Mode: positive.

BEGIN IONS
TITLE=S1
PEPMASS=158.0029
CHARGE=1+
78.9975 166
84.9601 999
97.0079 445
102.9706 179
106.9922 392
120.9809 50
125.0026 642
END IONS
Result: Likely calcium adduct ion: CaC6H4N3+. Retention 0.3 min.

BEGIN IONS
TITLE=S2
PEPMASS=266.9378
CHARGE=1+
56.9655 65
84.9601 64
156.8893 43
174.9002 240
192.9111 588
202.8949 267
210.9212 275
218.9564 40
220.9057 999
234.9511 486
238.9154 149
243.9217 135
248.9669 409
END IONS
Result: Reads as inorganic or metal-containing ion. Retention 0.3 min.

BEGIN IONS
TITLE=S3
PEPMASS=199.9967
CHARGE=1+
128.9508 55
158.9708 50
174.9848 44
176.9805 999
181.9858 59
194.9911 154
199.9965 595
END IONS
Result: Reads as inorganic or metal-containing ion. Retention 0.3 min.

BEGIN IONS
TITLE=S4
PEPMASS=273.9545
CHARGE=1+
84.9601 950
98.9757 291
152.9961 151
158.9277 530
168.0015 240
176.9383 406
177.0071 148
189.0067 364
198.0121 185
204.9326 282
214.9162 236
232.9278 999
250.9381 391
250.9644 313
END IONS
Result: Reads as inorganic or metal-containing ion. Retention 0.3 min.

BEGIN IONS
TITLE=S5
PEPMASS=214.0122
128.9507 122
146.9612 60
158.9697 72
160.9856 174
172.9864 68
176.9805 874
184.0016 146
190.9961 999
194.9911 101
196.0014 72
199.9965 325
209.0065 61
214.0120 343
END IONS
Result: Reads as inorganic or metal-containing ion. Retention 0.3 min.

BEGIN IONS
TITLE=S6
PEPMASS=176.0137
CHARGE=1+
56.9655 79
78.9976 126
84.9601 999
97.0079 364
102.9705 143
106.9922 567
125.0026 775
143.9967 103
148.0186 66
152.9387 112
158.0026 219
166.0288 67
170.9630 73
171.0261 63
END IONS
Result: Likely calcium adduct ion: CaC6H6N3O+. Retention 0.3 min.

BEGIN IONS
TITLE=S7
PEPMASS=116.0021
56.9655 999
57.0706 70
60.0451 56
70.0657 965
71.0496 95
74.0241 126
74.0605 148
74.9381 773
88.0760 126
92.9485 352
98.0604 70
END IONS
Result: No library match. No formula scored well. Retention 0.3 min.

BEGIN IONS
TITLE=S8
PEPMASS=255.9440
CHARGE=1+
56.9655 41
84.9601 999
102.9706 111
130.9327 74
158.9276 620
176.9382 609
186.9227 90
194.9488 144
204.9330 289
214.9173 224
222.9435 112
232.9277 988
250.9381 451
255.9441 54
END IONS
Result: Reads as inorganic or metal-containing ion. Retention 0.3 min.

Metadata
MS platform: Q Exactive Plus
Extract: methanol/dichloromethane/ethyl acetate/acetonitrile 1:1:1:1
State: OK
Method: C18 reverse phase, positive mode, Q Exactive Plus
Setting: city: Oklahoma City
Material: backyard soil
Title: Universtiy of Oklahoma USA soils 2019
